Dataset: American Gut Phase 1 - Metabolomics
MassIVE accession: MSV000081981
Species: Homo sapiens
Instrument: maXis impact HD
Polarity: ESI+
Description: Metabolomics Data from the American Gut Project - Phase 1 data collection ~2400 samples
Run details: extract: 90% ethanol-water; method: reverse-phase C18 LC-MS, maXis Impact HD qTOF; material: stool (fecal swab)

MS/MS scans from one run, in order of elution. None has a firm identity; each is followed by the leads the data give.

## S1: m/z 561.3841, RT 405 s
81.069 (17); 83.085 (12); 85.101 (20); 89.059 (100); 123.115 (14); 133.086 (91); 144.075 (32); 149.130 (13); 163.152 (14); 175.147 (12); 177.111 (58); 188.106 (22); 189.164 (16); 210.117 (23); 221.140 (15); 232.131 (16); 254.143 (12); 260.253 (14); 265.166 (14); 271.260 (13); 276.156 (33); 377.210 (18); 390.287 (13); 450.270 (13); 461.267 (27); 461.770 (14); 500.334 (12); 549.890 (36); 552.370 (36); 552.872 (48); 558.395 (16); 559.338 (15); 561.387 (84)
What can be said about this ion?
Fragments with one fitting formula: 144.075 C5H10N3O2+, 133.086 C6H13O3+, 89.059 C4H9O2+, 85.101 C6H13+, 83.085 C6H11+, 81.069 C6H9+. Formula: undetermined. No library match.

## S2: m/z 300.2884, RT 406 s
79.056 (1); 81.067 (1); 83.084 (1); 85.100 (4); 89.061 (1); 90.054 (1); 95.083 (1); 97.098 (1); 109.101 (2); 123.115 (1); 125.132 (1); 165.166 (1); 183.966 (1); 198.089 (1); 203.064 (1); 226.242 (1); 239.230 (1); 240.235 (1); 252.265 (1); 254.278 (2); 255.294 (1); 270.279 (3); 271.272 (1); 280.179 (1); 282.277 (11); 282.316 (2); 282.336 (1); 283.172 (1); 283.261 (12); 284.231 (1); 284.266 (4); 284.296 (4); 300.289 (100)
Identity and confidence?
Tentatively Palmitoylethanolamide, CCCCCCCCCCCCCCCC(=O)NCCO or a related isomer (C18H37NO2, [M+H]+). Confidence 0.56.
Peaks: 300.289 precursor | 283.261 C18H35O2+ (NH3 lost) | 282.277 C18H36NO+ (H2O lost) | 270.279 C17H36NO+ (CH2O lost) | 252.265 C17H34N+ (CH4O2 lost) | 125.132 C9H17+ | 123.115 C9H15+ | 109.101 C8H13+ | 90.054 C3H8NO2+ | 85.100 C6H13+ | 83.084 C6H11+
Chance of each structure for C18H37NO2 [M+H]+: 26% Palmitoylethanolamide, CCCCCCCCCCCCCCCC(=O)NCCO | 74% none of these

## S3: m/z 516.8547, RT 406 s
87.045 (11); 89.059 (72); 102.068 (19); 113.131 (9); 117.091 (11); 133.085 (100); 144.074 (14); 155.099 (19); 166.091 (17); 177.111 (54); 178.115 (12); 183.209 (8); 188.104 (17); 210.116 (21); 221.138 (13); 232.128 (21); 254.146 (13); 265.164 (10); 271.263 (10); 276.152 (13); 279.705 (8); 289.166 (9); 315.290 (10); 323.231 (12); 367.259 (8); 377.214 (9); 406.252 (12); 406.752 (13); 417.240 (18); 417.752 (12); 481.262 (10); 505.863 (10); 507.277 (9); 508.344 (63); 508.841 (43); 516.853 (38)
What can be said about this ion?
Fragments with one fitting formula: 117.091 C6H13O2+, 113.131 C8H17+, 89.059 C4H9O2+, 87.045 C4H7O2+. Formula: undetermined. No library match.

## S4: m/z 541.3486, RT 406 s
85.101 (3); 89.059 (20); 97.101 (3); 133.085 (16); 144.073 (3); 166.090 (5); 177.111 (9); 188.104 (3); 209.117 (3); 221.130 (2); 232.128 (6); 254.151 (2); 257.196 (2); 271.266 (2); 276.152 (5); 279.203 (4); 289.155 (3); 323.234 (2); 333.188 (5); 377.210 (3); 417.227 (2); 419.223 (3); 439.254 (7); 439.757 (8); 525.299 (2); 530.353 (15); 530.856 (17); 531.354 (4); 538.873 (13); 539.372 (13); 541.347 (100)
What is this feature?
Fragments with one fitting formula: 97.101 C7H13+, 89.059 C4H9O2+, 85.101 C6H13+. Formula: undetermined. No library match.

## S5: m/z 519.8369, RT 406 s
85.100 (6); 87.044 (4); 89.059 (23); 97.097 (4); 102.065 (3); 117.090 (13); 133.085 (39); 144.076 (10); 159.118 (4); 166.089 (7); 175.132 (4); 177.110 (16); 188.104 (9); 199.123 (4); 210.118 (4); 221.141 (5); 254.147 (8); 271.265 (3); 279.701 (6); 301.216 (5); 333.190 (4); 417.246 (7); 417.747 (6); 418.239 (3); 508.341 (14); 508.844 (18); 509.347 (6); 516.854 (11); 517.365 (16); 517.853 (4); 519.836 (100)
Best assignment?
Fragments with one fitting formula: 102.065 C3H8N3O+, 89.059 C4H9O2+, 87.044 C4H7O2+, 85.100 C6H13+. Formula: undetermined. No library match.

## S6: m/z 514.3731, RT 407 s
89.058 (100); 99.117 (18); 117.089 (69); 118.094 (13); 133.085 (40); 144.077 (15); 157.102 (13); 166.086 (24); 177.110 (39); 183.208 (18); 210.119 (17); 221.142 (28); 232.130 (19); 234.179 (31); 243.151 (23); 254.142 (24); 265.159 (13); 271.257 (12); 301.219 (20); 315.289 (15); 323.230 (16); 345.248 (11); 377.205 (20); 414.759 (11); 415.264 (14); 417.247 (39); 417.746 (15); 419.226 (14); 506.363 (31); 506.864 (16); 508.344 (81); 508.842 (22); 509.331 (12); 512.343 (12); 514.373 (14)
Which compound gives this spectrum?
Best ion formula, uncertain: C28H52NO7+. Confidence 0.73.
Peaks: 514.373 precursor | 415.264 C22H39O7+ (C6H13N lost) | 265.159 C19H21O+ | 232.130 C14H18NO2+ | 183.208 C13H27+ | 166.086 C9H12NO2+ | 117.089 C6H13O2+ | 99.117 C7H15+

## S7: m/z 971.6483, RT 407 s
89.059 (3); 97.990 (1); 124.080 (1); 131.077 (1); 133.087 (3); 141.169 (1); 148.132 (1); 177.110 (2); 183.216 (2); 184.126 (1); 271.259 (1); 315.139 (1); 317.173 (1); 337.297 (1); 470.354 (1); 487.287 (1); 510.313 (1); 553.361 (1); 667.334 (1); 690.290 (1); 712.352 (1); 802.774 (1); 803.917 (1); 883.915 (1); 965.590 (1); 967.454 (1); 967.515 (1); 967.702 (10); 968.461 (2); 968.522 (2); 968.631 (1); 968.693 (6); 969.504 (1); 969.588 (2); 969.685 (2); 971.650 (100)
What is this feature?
Fragments with one fitting formula: 148.132 C7H18NO2+, 89.059 C4H9O2+. Formula: undetermined. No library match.

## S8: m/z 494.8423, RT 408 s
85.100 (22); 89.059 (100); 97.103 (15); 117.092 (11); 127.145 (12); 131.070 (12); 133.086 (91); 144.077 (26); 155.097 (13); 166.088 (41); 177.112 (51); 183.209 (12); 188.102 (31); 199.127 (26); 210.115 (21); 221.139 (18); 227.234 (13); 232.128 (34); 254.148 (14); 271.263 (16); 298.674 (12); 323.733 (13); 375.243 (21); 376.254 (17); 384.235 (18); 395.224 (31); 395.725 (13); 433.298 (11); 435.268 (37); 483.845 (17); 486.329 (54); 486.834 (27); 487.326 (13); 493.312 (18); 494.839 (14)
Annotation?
Fragments with one fitting formula: 133.086 C6H13O3+, 89.059 C4H9O2+, 85.100 C6H13+. Formula: undetermined. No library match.
